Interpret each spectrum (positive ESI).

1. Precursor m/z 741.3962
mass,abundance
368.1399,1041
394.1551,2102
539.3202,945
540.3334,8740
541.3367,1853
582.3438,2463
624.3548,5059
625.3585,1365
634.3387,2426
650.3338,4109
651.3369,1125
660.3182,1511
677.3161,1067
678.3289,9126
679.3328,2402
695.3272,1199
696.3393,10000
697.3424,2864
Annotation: Mass differences fit C2H7N to 696.3393, C3H9NO2 to 650.3338. No confident formula. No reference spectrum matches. Retention 7.2 min.

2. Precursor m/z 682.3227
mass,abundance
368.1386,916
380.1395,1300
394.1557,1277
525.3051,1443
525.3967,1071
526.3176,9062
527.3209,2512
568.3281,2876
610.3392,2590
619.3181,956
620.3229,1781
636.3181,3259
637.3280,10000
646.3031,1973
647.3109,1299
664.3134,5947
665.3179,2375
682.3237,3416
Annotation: Mass differences fit H2O to 664.3134, 2 H2O to 646.3031, CH2O2 to 636.3181. No confident formula. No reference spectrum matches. Retention 7.3 min.

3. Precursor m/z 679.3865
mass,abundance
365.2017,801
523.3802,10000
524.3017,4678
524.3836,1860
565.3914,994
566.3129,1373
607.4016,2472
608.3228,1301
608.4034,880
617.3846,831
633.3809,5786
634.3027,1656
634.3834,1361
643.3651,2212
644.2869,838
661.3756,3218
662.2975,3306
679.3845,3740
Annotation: Mass differences fit H2O to 661.3756, 2 H2O to 643.3651, CH2O2 to 633.3809. No confident formula. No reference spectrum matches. Retention 7.3 min.

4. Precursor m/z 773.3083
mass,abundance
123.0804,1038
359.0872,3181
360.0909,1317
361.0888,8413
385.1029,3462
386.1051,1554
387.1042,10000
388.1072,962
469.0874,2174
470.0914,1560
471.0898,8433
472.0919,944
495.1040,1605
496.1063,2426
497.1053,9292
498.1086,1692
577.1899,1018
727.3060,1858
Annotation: By mass alone: 123.0804 C8H11O+. No confident formula. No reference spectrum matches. Retention 7.3 min.

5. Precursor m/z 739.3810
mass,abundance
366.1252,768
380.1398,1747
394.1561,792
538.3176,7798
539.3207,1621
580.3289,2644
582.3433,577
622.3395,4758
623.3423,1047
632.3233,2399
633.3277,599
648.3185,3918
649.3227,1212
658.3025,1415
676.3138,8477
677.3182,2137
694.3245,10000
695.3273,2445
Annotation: Mass differences fit C2H7N to 694.3245, C3H9NO2 to 648.3185. Formula candidates: C40H55N2O11+ 0.18. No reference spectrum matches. Retention 7.3 min.

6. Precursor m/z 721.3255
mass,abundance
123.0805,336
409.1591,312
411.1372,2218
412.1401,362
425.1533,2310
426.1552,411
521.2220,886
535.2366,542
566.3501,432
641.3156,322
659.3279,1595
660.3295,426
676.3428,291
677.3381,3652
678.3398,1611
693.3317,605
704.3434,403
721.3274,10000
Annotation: Mass differences fit CO to 693.3317. By mass alone: 123.0805 C8H11O+. No confident formula. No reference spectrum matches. Retention 7.4 min.

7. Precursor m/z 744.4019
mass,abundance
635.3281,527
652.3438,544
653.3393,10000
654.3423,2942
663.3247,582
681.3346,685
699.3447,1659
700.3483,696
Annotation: Mass differences fit C2H7N to 699.3447, C3H9NO2 to 653.3393. No confident formula. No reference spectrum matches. Retention 7.4 min.

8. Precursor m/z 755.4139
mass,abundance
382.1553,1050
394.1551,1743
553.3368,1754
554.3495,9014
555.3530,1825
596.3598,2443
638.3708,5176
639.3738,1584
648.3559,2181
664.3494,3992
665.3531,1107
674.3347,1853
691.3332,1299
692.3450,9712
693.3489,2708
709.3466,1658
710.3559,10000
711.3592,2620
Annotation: Mass differences fit C2H7N to 710.3559, C3H9NO2 to 664.3494. No confident formula. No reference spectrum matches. Retention 7.5 min.

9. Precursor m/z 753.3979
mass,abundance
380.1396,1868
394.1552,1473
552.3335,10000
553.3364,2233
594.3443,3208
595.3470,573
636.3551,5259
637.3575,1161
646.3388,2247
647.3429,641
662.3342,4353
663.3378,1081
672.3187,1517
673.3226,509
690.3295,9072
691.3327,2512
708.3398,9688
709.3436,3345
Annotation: Mass differences fit C2H7N to 708.3398, C3H9NO2 to 662.3342. No confident formula. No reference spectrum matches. Retention 7.5 min.

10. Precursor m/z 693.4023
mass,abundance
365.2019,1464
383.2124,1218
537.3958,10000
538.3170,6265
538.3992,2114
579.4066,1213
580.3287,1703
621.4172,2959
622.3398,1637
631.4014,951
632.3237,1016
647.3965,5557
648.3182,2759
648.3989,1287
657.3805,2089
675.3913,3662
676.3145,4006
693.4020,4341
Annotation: Mass differences fit H2O to 675.3913, 2 H2O to 657.3805, CH2O2 to 647.3965. Formula candidates: C42H53N4O5+ 0.16. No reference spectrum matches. Retention 7.5 min.

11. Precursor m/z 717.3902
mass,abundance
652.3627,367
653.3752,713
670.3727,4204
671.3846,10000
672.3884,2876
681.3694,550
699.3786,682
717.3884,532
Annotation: Mass differences fit CH2O2 to 671.3846. Formula candidates: C45H56ClF2O3+ 0.65; C43H52F3N2O4+ 0.28. The first would be C45H55ClF2O3 as [M+H]+. Assuming C45H56ClF2O3+: peaks explained: 699.3786 C45H54ClF2O2+, 681.3694 C45H52ClF2O+, 671.3846 C44H54ClF2O+. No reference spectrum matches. Retention 7.6 min.

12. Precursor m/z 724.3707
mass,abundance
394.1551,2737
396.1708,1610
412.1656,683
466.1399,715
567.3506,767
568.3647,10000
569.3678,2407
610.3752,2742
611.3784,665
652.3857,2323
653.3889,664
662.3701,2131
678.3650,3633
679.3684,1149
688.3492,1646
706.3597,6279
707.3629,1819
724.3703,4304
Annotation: Mass differences fit H2O to 706.3597, 2 H2O to 688.3492, CH2O2 to 678.3650. No confident formula. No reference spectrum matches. Retention 7.6 min.

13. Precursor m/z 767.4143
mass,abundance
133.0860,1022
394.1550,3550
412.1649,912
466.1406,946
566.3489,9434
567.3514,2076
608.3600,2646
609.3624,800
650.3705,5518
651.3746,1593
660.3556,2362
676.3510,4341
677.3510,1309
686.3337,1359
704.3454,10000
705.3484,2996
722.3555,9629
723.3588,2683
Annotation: Mass differences fit C2H7N to 722.3555, C3H9NO2 to 676.3510. By mass alone: 133.0860 C6H13O3+. No confident formula. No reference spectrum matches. Retention 7.7 min.

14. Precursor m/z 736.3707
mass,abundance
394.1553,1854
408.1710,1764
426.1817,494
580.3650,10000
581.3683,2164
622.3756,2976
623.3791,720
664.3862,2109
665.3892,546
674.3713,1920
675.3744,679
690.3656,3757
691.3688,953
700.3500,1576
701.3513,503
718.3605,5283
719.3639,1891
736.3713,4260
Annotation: Ion C42H50N5O7+, likely [M+H]+ of C42H49N5O7; structure open. Retention 7.9 min.
Peak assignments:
394.1553 C25H20N3O2+
408.1710 C26H22N3O2+
426.1817 C26H24N3O3+
580.3650 C36H46N5O2+
622.3756 C38H48N5O3+
664.3862 C40H50N5O4+ loss of C2O3
674.3713 C41H48N5O4+ loss of CH2O3
690.3656 C41H48N5O5+ loss of CH2O2
700.3500 C42H46N5O5+ loss of 2 H2O
718.3605 C42H48N5O6+ loss of H2O
736.3713 C42H50N5O7+ (precursor)

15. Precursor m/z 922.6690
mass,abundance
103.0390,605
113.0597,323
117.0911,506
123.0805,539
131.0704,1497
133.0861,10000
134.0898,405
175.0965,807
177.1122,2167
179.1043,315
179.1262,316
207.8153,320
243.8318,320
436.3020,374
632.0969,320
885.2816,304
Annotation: Tentative composition C45H96NO17+. Retention 7.9 min.
Possible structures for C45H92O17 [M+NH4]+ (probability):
CCCCCCCCCCCCCOCCOCCOCCOCCOCCOCCOCCOCCOCCOCCOCCOCCOCCOCCOCCOCCO 0.42
CC(C)CCCCCCCCCCOCCOCCOCCOCCOCCOCCOCCOCCOCCOCCOCCOCCOCCOCCOCCOCCO 0.06
something else 0.52
Peak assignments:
103.0390 C4H7O3+
117.0911 C6H13O2+
123.0805 C8H11O+
131.0704 C6H11O3+
133.0861 C6H13O3+
175.0965 C8H15O4+
177.1122 C8H17O4+

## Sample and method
Sample origin: Bacillus sp. OV752
Acquired on: Q Exactive
Preparation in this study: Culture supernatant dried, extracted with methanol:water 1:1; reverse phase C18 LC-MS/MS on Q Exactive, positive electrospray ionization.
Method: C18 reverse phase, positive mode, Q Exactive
Medium: R2A
Material: culture supernatant
Strain: Bacillus sp. OV752
Extract: methanol-water (1:1)
Study: Populus trees 153 microbial isolates
Keywords: Populus tree, Plant-microbiome
